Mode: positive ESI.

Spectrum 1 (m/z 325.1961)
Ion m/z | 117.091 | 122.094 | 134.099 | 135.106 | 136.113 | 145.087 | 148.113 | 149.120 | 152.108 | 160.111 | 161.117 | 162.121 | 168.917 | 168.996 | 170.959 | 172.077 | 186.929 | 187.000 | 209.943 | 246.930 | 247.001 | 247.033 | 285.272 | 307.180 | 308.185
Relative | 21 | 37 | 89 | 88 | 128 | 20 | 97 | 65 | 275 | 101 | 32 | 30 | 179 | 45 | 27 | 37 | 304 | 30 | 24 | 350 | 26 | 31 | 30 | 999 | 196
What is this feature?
By mass alone: 148.113 C10H14N+, 136.113 C9H14N+. No confident formula. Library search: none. It comes off at 1.5 min.

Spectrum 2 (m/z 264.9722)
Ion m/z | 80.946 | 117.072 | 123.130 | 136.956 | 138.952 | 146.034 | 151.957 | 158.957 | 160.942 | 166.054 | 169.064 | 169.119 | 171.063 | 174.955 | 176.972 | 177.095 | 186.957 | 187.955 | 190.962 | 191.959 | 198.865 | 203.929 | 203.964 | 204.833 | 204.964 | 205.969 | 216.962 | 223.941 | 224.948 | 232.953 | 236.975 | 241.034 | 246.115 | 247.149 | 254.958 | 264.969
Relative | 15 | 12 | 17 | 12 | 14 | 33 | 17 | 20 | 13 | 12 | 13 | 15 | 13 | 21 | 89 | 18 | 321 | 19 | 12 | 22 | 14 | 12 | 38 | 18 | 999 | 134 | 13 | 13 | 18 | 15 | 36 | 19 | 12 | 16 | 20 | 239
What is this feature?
Reads as inorganic or metal-containing ion. (p = 0.80). It comes off at 1.8 min.

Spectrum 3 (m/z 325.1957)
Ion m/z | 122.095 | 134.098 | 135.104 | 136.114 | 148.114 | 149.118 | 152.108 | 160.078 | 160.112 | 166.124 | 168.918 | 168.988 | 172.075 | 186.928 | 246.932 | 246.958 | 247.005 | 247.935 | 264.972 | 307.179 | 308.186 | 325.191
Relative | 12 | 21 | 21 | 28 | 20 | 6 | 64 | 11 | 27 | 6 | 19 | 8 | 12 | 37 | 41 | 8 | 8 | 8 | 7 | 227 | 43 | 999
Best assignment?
Peaks explained: 307.179 C20H23N2O+, 152.108 C9H14NO+, 136.114 C9H14N+. Best ion formula, uncertain: C20H25N2O2+. (p = 0.80). It comes off at 1.7 min.

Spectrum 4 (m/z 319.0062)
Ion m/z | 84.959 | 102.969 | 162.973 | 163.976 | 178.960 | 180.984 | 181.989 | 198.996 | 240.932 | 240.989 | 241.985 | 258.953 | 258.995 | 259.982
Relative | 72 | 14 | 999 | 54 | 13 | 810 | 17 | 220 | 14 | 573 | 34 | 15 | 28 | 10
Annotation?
Reads as inorganic or metal-containing ion. (p = 0.80). It comes off at 1.8 min.

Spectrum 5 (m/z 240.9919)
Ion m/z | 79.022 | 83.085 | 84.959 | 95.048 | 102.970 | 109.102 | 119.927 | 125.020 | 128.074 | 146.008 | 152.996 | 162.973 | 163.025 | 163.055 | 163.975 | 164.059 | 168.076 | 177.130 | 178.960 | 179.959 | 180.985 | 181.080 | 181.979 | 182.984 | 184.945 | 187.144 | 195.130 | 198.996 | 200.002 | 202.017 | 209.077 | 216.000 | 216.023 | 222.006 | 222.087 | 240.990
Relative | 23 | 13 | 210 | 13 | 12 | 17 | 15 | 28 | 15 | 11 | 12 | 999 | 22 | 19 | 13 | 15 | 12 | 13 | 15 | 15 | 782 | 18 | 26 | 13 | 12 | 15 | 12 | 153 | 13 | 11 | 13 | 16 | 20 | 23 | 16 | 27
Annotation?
Reads as inorganic or metal-containing ion. (p = 0.80). It comes off at 1.7 min.

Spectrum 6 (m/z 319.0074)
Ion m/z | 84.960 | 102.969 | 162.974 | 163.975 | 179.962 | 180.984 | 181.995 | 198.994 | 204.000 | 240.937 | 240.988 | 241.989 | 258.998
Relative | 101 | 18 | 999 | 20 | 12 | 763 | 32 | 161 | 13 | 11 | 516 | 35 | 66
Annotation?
Reads as inorganic or metal-containing ion. (p = 0.80). It comes off at 1.5 min.

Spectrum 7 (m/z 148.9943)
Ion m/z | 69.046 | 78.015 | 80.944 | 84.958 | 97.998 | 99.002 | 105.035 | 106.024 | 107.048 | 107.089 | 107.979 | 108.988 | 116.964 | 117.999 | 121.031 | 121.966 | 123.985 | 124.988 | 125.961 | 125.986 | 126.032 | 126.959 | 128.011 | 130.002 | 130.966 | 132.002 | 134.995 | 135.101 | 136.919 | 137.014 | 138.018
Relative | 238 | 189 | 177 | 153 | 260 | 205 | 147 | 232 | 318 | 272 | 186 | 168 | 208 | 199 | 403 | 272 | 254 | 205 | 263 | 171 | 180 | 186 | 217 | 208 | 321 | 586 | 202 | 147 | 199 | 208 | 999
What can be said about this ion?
No confident formula. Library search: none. It comes off at 1.6 min.

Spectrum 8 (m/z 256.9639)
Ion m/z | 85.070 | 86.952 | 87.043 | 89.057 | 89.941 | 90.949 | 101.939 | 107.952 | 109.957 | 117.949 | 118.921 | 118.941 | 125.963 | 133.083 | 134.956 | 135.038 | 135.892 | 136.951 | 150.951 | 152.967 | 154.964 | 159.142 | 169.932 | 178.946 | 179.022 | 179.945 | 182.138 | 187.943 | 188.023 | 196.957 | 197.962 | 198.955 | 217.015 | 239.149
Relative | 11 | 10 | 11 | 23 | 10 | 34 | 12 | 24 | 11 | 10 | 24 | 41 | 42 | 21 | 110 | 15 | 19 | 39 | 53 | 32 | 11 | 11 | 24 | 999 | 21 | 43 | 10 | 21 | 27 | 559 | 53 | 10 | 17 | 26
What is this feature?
Reads as inorganic or metal-containing ion. (p = 0.80). It comes off at 1.8 min.

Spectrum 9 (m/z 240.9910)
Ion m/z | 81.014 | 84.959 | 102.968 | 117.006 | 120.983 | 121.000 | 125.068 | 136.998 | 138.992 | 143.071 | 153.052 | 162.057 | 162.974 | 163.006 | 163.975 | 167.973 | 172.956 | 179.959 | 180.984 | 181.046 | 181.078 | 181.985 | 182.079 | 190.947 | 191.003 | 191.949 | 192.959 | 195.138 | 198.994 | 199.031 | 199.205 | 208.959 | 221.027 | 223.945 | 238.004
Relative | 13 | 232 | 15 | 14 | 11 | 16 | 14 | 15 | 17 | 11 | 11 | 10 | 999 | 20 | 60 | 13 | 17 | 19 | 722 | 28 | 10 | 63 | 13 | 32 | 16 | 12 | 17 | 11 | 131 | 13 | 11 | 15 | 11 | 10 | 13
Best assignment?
Reads as inorganic or metal-containing ion. (p = 0.80). It comes off at 1.5 min.

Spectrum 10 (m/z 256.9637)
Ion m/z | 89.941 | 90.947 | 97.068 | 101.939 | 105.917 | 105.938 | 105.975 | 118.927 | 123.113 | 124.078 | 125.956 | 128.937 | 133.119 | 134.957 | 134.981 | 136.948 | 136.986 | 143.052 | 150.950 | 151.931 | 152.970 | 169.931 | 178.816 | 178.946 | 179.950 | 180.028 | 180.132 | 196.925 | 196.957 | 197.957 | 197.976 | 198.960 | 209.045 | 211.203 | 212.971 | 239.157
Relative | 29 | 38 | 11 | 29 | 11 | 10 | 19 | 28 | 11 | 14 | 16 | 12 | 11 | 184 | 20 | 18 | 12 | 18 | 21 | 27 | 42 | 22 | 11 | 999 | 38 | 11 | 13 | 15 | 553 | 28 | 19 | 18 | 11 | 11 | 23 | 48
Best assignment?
Reads as inorganic or metal-containing ion. (p = 0.80). It comes off at 1.8 min.

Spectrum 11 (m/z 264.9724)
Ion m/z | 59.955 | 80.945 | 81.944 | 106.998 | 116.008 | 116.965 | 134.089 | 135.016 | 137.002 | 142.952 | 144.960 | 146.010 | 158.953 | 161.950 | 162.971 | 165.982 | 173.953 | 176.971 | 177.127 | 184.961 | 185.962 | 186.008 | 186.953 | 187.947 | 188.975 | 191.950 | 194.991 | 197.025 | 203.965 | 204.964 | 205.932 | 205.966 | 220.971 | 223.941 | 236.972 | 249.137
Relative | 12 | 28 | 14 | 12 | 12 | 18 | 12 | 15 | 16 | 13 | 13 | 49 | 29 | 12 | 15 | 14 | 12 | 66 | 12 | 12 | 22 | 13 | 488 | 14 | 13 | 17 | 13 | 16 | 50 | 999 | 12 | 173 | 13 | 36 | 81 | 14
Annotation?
Reads as inorganic or metal-containing ion. (p = 0.80). It comes off at 1.8 min.

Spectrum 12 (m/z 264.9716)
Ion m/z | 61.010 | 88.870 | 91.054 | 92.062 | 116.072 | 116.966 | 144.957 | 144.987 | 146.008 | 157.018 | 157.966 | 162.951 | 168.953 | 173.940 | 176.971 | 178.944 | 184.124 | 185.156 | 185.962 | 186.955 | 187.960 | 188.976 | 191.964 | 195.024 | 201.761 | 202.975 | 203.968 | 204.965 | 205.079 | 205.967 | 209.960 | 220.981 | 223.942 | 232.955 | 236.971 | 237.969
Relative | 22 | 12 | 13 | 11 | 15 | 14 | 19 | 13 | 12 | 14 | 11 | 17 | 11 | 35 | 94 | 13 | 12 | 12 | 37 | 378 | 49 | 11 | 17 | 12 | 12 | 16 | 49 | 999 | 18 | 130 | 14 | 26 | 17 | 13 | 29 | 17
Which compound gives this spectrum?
Reads as inorganic or metal-containing ion. (p = 0.80). It comes off at 1.5 min.

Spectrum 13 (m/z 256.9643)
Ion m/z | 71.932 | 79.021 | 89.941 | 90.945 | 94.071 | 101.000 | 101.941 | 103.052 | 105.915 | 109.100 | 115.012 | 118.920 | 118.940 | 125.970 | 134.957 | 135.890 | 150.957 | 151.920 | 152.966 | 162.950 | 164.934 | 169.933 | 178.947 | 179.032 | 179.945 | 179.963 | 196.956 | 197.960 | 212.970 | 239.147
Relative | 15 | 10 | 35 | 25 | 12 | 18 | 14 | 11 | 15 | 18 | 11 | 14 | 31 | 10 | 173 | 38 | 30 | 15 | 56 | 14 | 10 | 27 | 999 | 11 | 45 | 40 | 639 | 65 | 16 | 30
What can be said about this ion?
Reads as inorganic or metal-containing ion. (p = 0.80). It comes off at 1.6 min.

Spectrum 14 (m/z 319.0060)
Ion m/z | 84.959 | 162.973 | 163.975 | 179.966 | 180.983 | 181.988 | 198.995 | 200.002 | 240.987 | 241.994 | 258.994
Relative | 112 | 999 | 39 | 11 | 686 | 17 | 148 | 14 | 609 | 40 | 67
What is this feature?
Reads as inorganic or metal-containing ion. (p = 0.80). It comes off at 1.8 min.

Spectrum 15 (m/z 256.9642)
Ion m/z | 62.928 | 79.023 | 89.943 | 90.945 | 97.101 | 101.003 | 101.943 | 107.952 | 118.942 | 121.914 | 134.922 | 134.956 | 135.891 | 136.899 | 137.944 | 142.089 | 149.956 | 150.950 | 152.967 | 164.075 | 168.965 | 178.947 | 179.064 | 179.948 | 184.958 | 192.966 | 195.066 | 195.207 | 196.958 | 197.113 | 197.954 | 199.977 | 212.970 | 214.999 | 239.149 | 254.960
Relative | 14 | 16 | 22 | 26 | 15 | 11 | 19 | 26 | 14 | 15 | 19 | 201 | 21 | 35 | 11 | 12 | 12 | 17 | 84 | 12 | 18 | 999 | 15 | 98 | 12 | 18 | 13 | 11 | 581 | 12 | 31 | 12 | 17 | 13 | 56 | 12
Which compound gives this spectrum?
Reads as inorganic or metal-containing ion. (p = 0.80). It comes off at 1.6 min.

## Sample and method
MS platform: Maxis II HD Bruker q-TOF
Method: filtering window 2 Da
Material: NIH natural products library plate 15
Dataset: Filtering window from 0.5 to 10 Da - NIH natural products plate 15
